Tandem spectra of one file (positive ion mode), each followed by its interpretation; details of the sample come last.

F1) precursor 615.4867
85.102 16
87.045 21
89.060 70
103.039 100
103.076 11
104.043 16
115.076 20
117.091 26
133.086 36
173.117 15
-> Likely formula C31H64O10 ([M+NH4]+, ion C31H68NO10+). Likely class: Organooxygen compounds. What was isolated is the M+1 isotope of that ion. It comes off at 10.8 min.

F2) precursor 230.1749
107.086 14 C8H11+
125.096 11 C8H13O+
135.081 10 C9H11O+ (C3H13NO2 lost)
153.091 15 C9H13O2+ (C3H11NO lost)
170.154 24 C10H20NO+ (C2H4O2 lost)
177.127 8 C12H17O+ (2 H2O + NH3 lost)
183.998 9
195.138 14 C12H19O2+ (H2O + NH3 lost)
198.149 100 C11H20NO2+ (CH4O lost)
211.993 26
-> Likely formula C12H23NO3 ([M+H]+, ion C12H24NO3+). It comes off at 7.1 min.

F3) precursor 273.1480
81.070 82 C6H9+
87.045 37 C4H7O2+
95.086 31 C7H11+
105.070 42 C8H9+
107.086 68 C8H11+
244.131 98
253.137 100
255.138 55 C17H19O2+ (H2O lost)
262.142 33
273.148 32 C17H21O3+ precursor
-> Best ion formula, uncertain: C17H21O3+. It comes off at 7.8 min.

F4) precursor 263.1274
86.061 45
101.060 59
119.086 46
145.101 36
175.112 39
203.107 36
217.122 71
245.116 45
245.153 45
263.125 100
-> Mass differences fit CH2O2 to 217.122, C2H4O2 to 203.107. Low-mass fragments fit 145.101 C11H13+, 119.086 C9H11+, 101.060 C5H9O2+, 86.061 C4H8NO+. Formula: undetermined. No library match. It comes off at 6.3 min.

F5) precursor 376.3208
95.086 5 C7H11+
98.060 18 C5H8NO+
116.071 37 C5H10NO2+
141.127 6 C9H17O+
209.129 8
292.202 7
293.186 9
302.187 13
308.258 15 C19H34NO2+ (C5H8 lost)
376.321 100 C24H42NO2+ precursor
-> Best ion formula, uncertain: C24H42NO2+. It comes off at 9.4 min.

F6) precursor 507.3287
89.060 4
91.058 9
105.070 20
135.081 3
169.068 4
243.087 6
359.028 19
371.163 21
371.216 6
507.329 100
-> Ion formula C27H48NaO7+; adduct and structure open. This ion alone may not settle the call. It comes off at 10.7 min.

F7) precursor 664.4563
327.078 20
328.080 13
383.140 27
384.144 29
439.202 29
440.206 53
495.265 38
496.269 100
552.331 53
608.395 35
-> Best ion formula, uncertain: C42H64O4P+. What was isolated is the M+1 isotope of that ion. It comes off at 12.1 min.

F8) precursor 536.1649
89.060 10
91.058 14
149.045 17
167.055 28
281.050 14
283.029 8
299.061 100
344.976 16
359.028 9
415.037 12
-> Low-mass fragments fit 149.045 C5H9O5+, 89.060 C4H9O2+. Formula: undetermined. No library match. It comes off at 11.6 min.

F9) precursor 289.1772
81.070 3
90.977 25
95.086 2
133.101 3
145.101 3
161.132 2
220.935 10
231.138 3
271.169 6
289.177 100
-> Ion formula C16H26NaO3+; adduct and structure open. This ion alone may not settle the call. It comes off at 8.9 min.

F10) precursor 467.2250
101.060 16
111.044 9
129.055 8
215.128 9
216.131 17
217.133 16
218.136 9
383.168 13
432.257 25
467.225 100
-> Low-mass fragments fit 129.055 C6H9O3+, 111.044 C6H7O2+, 101.060 C5H9O2+. Formula: undetermined. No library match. It comes off at 8.9 min.

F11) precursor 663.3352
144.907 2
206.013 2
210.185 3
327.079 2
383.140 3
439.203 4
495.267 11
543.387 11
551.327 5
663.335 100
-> Best ion formula, uncertain: C31H47N6O10+. This spectrum alone may not be enough to confirm it. It comes off at 11.6 min.

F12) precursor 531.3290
89.060 100 C4H9O2+
92.123 5
94.856 4
133.077 7
133.086 20 C6H13O3+
145.122 24 C8H17O2+
-> [M+H]+ of C24H51O10P, probably tris[2-(2-butoxyethoxy)ethyl] phosphate, CCCCOCCOCCOP(=O)(OCCOCCOCCCC)OCCOCCOCCCC. It comes off at 10.4 min.
Possible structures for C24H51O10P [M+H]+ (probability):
  tris[2-(2-butoxyethoxy)ethyl] phosphate, CCCCOCCOCCOP(=O)(OCCOCCOCCCC)OCCOCCOCCCC: 0.70
  not listed: 0.30

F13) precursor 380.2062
271.169 22 C18H23O2+
285.148 23
299.164 52 C19H23O3+ (CH7NO3 lost)
303.160 19 C18H23O4+ (C2H7NO2 lost)
317.175 44 C19H25O4+ (CH5NO2 lost)
327.159 44 C20H23O4+ (2 H2O + NH3 lost)
331.153 27
345.169 100
363.143 20
363.181 90 C20H27O6+ (NH3 lost)
-> Likely formula C20H26O6 ([M+NH4]+, ion C20H30NO6+). It comes off at 6.8 min.

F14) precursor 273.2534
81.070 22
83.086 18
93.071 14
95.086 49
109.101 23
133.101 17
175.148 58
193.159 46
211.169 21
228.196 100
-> Mass differences fit C2H7N to 228.196. Low-mass fragments fit 83.086 C6H11+. Formula candidates: C15H33N2O2+ (score 0.31, explains 57%). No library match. It comes off at 8.3 min.

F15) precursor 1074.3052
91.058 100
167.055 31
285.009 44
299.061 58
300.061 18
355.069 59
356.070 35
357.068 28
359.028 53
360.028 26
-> Likely siloxane background ion. It comes off at 12.7 min.

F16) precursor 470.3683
83.086 20 C6H11+
87.045 100 C4H7O2+
89.060 77 C4H9O2+
97.102 39 C7H13+
133.086 44 C6H13O3+
177.112 14 C8H17O4+
279.093 81
283.175 15 C12H27O7+
418.997 30
453.341 17
-> Best ion formula, uncertain: C23H52NO8+. It comes off at 8.4 min.
Possible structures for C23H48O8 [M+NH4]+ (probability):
  CCCCCCCCCOCCOCCOCCOCCOCCOCCOCCO: 0.14
  not listed: 0.86

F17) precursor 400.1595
301.107 42 C17H17O5+ (CH9NO4 lost)
301.143 67
319.118 64 C17H19O6+ (CH7NO3 lost)
319.154 68
329.139 56
337.128 61 C17H21O7+ (CH5NO2 lost)
347.112 60
347.149 100
365.122 95
365.160 99
-> Likely formula C18H22O9 ([M+NH4]+, ion C18H26NO9+). It comes off at 4.7 min.

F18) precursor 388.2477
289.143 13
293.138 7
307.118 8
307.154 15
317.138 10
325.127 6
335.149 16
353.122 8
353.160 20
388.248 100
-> Formula: undetermined. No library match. It comes off at 5.2 min.

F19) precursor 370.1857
271.133 43 C17H19O3+ (CH9NO4 lost)
289.107 58 C16H17O5+ (C2H11NO2 lost)
289.144 54 C17H21O4+ (CH7NO3 lost)
307.118 52 C16H19O6+ (C2H9NO lost)
317.102 45
317.139 75 C18H21O5+ (2 H2O + NH3 lost)
335.112 100
335.149 94 C18H23O6+ (H2O + NH3 lost)
353.123 69
353.160 56 C18H25O7+ (NH3 lost)
-> Likely formula C18H24O7 ([M+NH4]+, ion C18H28NO7+). It comes off at 4.3 min.

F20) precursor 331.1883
98.985 100
174.992 5
176.989 10
313.177 15 C18H26NaO3+ (H2O lost)
331.188 40 C18H28NaO4+ precursor
-> Best ion formula, uncertain: C18H28NaO4+. It comes off at 9.3 min.

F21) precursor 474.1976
99.045 58 C5H7O2+
329.138 36 C19H21O5+
357.133 51
361.129 35 C19H21O7+
375.145 73 C20H23O7+ (CH9NO4 lost)
393.109 44
393.160 61
403.138 55 C21H23O8+ (H9NO3 lost)
421.152 100
439.167 58
-> Likely formula C21H28O11 ([M+NH4]+, ion C21H32NO11+). It comes off at 4.0 min.

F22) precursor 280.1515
128.070 15 C6H10NO2+
156.102 100 C8H14NO2+
212.165 4 C12H22NO2+ (CHNaO2 lost)
280.152 43 C13H23NNaO4+ precursor
-> Likely formula C13H23NO4 ([M+Na]+, ion C13H23NNaO4+). This ion alone may not settle the call. It comes off at 9.4 min.

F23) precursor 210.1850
79.055 6 C6H7+
81.070 16 C6H9+
93.070 7 C7H9+
95.086 23 C7H11+
107.086 6 C8H11+
109.101 6 C8H13+
139.123 29
167.154 22
192.174 6 C13H22N+ (H2O lost)
210.186 100 C13H24NO+ precursor
-> Ion formula C13H24NO+; adduct and structure open. It comes off at 9.1 min.

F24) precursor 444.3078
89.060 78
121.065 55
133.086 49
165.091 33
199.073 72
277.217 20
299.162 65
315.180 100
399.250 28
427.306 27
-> Low-mass fragments fit 133.086 C6H13O3+, 121.065 C8H9O+, 89.060 C4H9O2+. Commonly read as 133.086 (polyethylene glycol unit), 89.060 (polyethylene glycol unit), though other structures fit. Formula: undetermined. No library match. It comes off at 10.4 min.

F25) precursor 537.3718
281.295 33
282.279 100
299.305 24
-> Formula candidates: C30H53N2O4S+ (score 0.34, explains 85%). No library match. It comes off at 11.0 min.

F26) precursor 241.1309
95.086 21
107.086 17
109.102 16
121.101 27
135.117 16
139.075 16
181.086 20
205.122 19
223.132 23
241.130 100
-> Low-mass fragments fit 135.117 C10H15+, 121.101 C9H13+, 109.102 C8H13+, 107.086 C8H11+, 95.086 C7H11+. Formula: undetermined. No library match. It comes off at 8.4 min.

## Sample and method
Source given for the study: environmental samples
MS platform: Q Exactive
Depth (m): 10
Method: C18 reverse phase, Q Exactive
Setting: reef
Extract: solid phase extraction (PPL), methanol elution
Material: seawater dissolved organic matter
Title: DOM samples from Aruba 2019
